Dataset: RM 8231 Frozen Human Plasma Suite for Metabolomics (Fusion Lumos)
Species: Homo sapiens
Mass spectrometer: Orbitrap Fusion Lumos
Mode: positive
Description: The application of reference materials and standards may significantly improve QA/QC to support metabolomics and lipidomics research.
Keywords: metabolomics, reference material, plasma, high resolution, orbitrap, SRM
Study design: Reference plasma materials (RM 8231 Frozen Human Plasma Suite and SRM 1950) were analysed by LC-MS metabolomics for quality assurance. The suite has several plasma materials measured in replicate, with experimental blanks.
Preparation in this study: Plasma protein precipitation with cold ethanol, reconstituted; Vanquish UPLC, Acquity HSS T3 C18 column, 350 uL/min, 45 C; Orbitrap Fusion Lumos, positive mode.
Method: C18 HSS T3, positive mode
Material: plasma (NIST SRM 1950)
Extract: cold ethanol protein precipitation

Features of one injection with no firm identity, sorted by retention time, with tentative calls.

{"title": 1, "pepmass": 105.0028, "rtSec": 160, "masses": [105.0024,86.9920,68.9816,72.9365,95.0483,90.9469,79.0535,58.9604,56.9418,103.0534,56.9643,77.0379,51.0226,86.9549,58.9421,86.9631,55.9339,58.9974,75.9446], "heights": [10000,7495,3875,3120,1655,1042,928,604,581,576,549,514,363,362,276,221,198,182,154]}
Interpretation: Losses from the precursor: H2O to 86.9920, 2 H2O to 68.9816.

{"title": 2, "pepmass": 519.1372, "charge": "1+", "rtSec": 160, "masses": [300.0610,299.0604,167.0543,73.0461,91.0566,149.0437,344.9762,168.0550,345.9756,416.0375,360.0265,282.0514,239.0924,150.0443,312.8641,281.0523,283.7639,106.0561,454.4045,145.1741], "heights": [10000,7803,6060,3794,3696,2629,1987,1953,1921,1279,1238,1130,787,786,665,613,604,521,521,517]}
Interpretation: Likely siloxane background ion.

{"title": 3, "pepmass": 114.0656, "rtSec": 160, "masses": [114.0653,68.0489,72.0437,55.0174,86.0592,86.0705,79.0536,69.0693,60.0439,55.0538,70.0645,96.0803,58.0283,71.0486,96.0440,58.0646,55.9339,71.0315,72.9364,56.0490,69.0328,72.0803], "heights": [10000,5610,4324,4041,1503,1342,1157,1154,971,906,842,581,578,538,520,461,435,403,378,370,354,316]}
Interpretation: Best ion formula, uncertain: C4H8N3O+.

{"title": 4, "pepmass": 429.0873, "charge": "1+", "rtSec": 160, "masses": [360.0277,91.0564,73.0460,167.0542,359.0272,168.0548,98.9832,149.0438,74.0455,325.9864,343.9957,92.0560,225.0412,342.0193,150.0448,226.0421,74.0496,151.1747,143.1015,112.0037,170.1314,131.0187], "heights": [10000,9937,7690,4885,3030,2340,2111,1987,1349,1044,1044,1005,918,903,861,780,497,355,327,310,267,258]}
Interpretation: Likely siloxane background ion. This scan alone may not settle the call.

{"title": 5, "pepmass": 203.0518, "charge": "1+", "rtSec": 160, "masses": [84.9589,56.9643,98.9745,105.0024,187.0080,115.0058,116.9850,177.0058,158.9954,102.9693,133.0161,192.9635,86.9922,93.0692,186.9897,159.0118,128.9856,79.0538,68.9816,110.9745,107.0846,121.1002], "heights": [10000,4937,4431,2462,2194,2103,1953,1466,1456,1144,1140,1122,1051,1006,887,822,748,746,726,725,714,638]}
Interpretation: Small ions: 79.0538 C6H7+.

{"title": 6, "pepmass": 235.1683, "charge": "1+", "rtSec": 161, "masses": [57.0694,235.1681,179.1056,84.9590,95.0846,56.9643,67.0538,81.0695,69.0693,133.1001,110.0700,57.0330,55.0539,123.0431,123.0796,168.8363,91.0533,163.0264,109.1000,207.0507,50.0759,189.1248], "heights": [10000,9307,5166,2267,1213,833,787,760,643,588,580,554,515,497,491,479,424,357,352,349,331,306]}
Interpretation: [M+H]+ of C15H22O2; a weak lead is 3,5-Ditert-butyl-4-hydroxybenzaldehyde, CC(C)(C)c1cc(C=O)cc(C(C)(C)C)c1O or something close to it.
Structure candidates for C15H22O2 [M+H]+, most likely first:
35% 3,5-Ditert-butyl-4-hydroxybenzaldehyde, CC(C)(C)c1cc(C=O)cc(C(C)(C)C)c1O
12% 3,5-Di-tert-butylsalicylaldehyde, CC(C)(C)c1cc(C=O)c(O)c(C(C)(C)C)c1
53% none of these
Assigned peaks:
m/z 235.1681 precursor
m/z 179.1056 C11H15O2+ (loss of C4H8)
m/z 133.1001 C10H13+ (loss of C5H10O2)
m/z 123.0796 C8H11O+ (loss of C7H12O)
m/z 123.0431 C7H7O2+ (loss of C8H16)
m/z 95.0846 C7H11+ (loss of C8H12O2)
m/z 91.0533 C7H7+ (loss of C8H16O2)
m/z 81.0695 C6H9+ (loss of C9H14O2)
m/z 69.0693 C5H9+ (loss of C10H14O2)
m/z 67.0538 C5H7+ (loss of C10H16O2)
m/z 57.0694 C4H9+ (loss of C11H14O2)
m/z 57.0330 C3H5O+ (loss of C12H18O)
m/z 55.0539 C4H7+ (loss of C11H16O2)

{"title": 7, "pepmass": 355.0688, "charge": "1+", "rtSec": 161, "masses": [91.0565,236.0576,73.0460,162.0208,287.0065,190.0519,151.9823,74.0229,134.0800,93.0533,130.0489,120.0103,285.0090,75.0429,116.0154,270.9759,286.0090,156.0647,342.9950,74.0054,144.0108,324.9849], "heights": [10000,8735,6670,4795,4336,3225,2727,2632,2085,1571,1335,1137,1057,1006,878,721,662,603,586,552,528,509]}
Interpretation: Losses from the precursor: C5H8 to 287.0065. Small ions: 156.0647 C7H10NO3+, 134.0800 C5H12NO3+, 130.0489 C5H8NO3+, 93.0533 C3H9O3+, 75.0429 C3H7O2+, 74.0229 C2H4NO2+.

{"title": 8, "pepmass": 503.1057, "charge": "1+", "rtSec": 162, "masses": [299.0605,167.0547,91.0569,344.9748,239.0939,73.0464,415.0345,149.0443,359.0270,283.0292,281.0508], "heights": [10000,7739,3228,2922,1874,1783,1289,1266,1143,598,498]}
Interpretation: Likely siloxane background ion.
